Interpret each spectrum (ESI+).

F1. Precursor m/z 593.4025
top, > 50 % at m/z 593.402 [C32H58NaO8+ precursor].
high, 15–50 % at m/z 211.094 [C9H16NaO4+]	310.310.
mid, 4–15 % at m/z 227.128 [C12H19O4+]	309.327	327.337	337.162 [C16H26NaO6+]	383.316 [C23H43O4+]	505.350 [C28H50NaO6+].
low, ≤ 4 % at m/z 81.070 [C6H9+]	85.101 [C6H13+]	95.085 [C7H11+]	97.101 [C7H13+]	109.101 [C8H13+]	125.096 [C8H13O+]	189.112 [C9H17O4+]	249.110 [C12H18NaO4+]	405.297 [C23H42NaO4+].
Assignment: Ion formula C32H58NaO8+; adduct and structure open. Likely class: Glycerolipids. This ion alone may not settle the call. It comes off at 729 s.

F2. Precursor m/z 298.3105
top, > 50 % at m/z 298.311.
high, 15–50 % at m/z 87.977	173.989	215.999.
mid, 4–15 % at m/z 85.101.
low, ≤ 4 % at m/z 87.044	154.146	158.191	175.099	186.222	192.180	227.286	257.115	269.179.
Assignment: Fragments with one fitting formula: 87.044 C4H7O2+, 85.101 C6H13+. It comes off at 735 s.

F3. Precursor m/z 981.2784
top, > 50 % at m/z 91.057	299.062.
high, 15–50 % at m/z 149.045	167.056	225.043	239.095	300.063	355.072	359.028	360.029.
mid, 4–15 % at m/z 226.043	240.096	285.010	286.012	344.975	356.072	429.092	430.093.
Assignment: Reads as siloxane background ion. It comes off at 740 s.

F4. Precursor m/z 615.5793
top, > 50 % at m/z 615.580 [C38H76N2NaO2+ precursor].
high, 15–50 % at m/z 89.060	133.086.
mid, 4–15 % at m/z 85.101 [C6H13+]	87.044 [C4H7O2+]	177.112.
low, ≤ 4 % at m/z 80.054	83.086	97.101 [C7H13+]	102.067	117.091 [C6H13O2+]	124.080	130.086	131.070	155.099	199.125	221.138	301.056.
Assignment: Tentatively CCCCCCCCCCCCCCCCCC(=O)NCCNC(=O)CCCCCCCCCCCCCCCCC or a related isomer (C38H76N2O2, [M+Na]+). Likely class: Fatty Acyls. This ion alone may not settle the call. It comes off at 743 s.

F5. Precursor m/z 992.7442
top, > 50 % at m/z 89.060 [C4H9O2+].
high, 15–50 % at m/z 87.044 [C4H7O2+]	133.086 [C6H13O3+]	177.112 [C8H17O4+].
mid, 4–15 % at m/z 83.086 [C6H11+]	85.101 [C6H13+]	97.101 [C7H13+]	111.117 [C8H15+]	117.091 [C6H13O2+]	131.070 [C6H11O3+].
low, ≤ 4 % at m/z 99.117	107.070	125.133	130.086	161.117	175.096	341.341	611.494.
Assignment: Tentatively CCCCCCCCCCCCCCCCCCOCCOCCOCCOCCOCCOCCOCCOCCOCCOCCOCCOCCOCCOCCOCCOCCO or a related isomer (C50H102O17, [M+NH4]+). It comes off at 747 s.
Candidates for C50H102O17 [M+NH4]+, with the chance of each: CCCCCCCCCCCCCCCCCCOCCOCCOCCOCCOCCOCCOCCOCCOCCOCCOCCOCCOCCOCCOCCOCCO, p=53% | CC(C)CCCCCCCCCCCCCCCOCCOCCOCCOCCOCCOCCOCCOCCOCCOCCOCCOCCOCCOCCOCCOCCO, p=4% | not listed, p=43%

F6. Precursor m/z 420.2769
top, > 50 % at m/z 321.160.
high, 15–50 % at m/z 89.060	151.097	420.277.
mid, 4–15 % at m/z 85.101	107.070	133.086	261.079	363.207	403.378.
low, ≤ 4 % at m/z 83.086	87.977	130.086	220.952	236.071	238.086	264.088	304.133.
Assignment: Formula candidates: C21H42NO5S+ (score 0.76, explains 79%). Top candidate: [M+H]+ of C21H41NO5S. If C21H42NO5S+: peaks explained: 151.097 C6H15O4+, 107.070 C4H11O3+, 85.101 C6H13+. It comes off at 763 s.

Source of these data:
Source given for the study: environmental samples
Acquired on: Q Exactive
Run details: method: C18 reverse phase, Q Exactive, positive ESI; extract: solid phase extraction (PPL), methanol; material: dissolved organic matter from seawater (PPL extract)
Data set: Lab ETNP 2017 and 2018
